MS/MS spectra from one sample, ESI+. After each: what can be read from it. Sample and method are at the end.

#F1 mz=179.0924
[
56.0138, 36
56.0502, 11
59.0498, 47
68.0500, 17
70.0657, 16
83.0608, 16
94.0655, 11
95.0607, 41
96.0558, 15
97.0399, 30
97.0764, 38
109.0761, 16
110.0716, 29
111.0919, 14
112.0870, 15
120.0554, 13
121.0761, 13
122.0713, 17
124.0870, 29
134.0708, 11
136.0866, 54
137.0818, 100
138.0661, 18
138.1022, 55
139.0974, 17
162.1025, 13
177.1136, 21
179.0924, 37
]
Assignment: Fragments with one fitting formula: 138.0661 C6H8N3O+, 136.0866 C7H10N3+, 124.0870 C6H10N3+, 122.0713 C6H8N3+, 121.0761 C7H9N2+, 120.0554 C6H6N3+, 112.0870 C5H10N3+, 111.0919 C6H11N2+, 110.0716 C5H8N3+, 109.0761 C6H9N2+, 97.0764 C5H9N2+, 97.0399 C4H5N2O+, 96.0558 C4H6N3+, 95.0607 C5H7N2+, 94.0655 C6H8N+, 83.0608 C4H7N2+, 70.0657 C4H8N+, 68.0500 C4H6N+, 59.0498 C3H7O+, 56.0502 C3H6N+, 56.0138 C2H2NO+. Often a marker: 110.0716 (histidine immonium), 70.0657 (proline immonium); isomers are possible. No confident formula. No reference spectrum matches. Retention 18.7 min.

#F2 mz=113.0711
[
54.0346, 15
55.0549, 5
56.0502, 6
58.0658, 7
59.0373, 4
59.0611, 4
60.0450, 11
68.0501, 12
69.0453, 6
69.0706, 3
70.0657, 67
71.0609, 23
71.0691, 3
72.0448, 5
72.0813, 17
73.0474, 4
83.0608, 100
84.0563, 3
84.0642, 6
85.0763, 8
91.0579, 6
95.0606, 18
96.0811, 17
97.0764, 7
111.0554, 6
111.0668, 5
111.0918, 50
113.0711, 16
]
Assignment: Fragments with one fitting formula: 111.0554 C5H7N2O+, 97.0764 C5H9N2+, 95.0606 C5H7N2+, 85.0763 C4H9N2+, 83.0608 C4H7N2+, 72.0448 C3H6NO+, 71.0609 C3H7N2+, 70.0657 C4H8N+, 69.0453 C3H5N2+, 68.0501 C4H6N+, 60.0450 C2H6NO+, 58.0658 C3H8N+, 56.0502 C3H6N+, 54.0346 C3H4N+. Often a marker: 70.0657 (proline immonium); isomers are possible. No confident formula. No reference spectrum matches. Retention 18.8 min.

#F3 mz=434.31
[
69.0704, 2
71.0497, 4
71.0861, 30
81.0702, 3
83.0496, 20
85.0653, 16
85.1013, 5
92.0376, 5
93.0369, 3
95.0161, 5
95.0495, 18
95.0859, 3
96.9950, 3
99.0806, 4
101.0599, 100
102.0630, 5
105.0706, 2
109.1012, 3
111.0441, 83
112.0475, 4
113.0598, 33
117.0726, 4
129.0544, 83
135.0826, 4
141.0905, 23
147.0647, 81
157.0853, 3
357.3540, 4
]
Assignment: Fragments with one fitting formula: 113.0598 C6H9O2+, 111.0441 C6H7O2+, 101.0599 C5H9O2+, 95.0495 C6H7O+, 85.0653 C5H9O+, 83.0496 C5H7O+, 71.0861 C5H11+. No confident formula. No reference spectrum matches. Retention 18.6 min.

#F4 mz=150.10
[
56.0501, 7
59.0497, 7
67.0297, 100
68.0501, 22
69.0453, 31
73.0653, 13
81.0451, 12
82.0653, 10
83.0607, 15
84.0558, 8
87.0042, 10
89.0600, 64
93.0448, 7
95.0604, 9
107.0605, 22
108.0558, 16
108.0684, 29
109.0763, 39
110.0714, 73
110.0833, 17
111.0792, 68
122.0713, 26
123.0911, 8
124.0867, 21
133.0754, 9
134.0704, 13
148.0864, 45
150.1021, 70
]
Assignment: Fragments with one fitting formula: 89.0600 C4H9O2+, 84.0558 C3H6N3+, 83.0607 C4H7N2+, 82.0653 C5H8N+, 73.0653 C4H9O+, 69.0453 C3H5N2+, 68.0501 C4H6N+, 56.0501 C3H6N+. Often a marker: 89.0600 (polyethylene glycol unit); isomers are possible. No confident formula. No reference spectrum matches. Retention 18.7 min.

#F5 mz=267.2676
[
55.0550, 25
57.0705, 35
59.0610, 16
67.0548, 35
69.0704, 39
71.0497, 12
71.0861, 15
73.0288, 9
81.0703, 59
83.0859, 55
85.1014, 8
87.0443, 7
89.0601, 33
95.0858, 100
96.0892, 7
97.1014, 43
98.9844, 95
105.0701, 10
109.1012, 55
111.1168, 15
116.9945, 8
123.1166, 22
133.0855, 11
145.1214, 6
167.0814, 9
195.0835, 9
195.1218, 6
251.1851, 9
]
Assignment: Fragments with one fitting formula: 123.1166 C9H15+, 111.1168 C8H15+, 109.1012 C8H13+, 97.1014 C7H13+, 95.0858 C7H11+, 85.1014 C6H13+, 83.0859 C6H11+, 81.0703 C6H9+, 71.0861 C5H11+, 71.0497 C4H7O+, 69.0704 C5H9+, 67.0548 C5H7+, 59.0610 C2H7N2+, 57.0705 C4H9+, 55.0550 C4H7+. No confident formula. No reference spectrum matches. Retention 18.7 min.

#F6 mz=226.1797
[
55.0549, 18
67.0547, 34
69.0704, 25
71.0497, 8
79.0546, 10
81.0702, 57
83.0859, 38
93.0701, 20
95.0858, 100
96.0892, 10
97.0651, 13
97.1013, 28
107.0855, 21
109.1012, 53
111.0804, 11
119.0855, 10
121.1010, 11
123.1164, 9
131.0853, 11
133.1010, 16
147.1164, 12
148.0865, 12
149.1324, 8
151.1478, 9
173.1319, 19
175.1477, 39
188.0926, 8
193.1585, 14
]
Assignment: Fragments with one fitting formula: 149.1324 C11H17+, 121.1010 C9H13+, 111.0804 C7H11O+, 109.1012 C8H13+, 107.0855 C8H11+, 97.1013 C7H13+, 97.0651 C6H9O+, 95.0858 C7H11+, 93.0701 C7H9+, 83.0859 C6H11+, 81.0702 C6H9+, 79.0546 C6H7+, 71.0497 C4H7O+, 69.0704 C5H9+, 67.0547 C5H7+, 55.0549 C4H7+. No confident formula. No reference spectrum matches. Retention 18.7 min.

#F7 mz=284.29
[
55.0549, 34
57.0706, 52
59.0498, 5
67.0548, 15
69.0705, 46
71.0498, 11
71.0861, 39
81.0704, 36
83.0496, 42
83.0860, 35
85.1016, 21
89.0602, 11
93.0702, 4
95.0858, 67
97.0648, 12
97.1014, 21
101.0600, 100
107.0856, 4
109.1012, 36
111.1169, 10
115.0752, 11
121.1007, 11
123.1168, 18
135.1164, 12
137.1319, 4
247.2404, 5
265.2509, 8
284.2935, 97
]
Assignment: Fragments with one fitting formula: 83.0860 C6H11+, 83.0496 C5H7O+, 81.0704 C6H9+, 71.0861 C5H11+, 71.0498 C4H7O+, 69.0705 C5H9+, 67.0548 C5H7+, 59.0498 C3H7O+, 57.0706 C4H9+, 55.0549 C4H7+. No confident formula. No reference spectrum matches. Retention 18.8 min.

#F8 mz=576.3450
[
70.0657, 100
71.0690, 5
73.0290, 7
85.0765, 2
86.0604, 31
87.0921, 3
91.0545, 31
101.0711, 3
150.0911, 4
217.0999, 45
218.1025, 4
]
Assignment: Fragments with one fitting formula: 91.0545 C7H7+, 86.0604 C4H8NO+, 73.0290 C3H5O2+, 70.0657 C4H8N+. Often a marker: 91.0545 (benzyl or tropylium), 70.0657 (proline immonium); isomers are possible. No confident formula. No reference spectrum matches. Retention 18.7 min.

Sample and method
Species: Streptomyces griseoflavus
MS platform: Q Exactive
Preparation in this study: LC-purified hormaomycin analysed on a Q Exactive mass spectrometer.
Sample: material: hormaomycin (LC purified); strain: W384; run type: standard; method: Q Exactive
Study: hormaomycin (Streptomyces griseoflavus W384)
